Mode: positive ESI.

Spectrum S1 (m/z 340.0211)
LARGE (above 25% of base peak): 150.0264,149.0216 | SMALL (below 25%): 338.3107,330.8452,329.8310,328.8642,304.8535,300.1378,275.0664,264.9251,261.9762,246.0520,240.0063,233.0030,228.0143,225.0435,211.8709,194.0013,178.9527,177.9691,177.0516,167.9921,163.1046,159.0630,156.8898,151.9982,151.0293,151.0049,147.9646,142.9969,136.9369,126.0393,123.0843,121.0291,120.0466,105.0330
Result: Losses from the precursor: C6H6 to 261.9762, C6H10O5 to 177.9691. Low-mass fragments fit 142.9969 C5H3O5+. tR 408 s.

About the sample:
Species: Homo sapiens
MS platform: maXis
Study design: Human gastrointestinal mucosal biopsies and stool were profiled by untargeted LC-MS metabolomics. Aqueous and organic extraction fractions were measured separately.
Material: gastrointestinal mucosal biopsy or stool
Method: aqueous extract, maXis
Data set: Human dataset
Tags: Human, Gastrointestinal tract
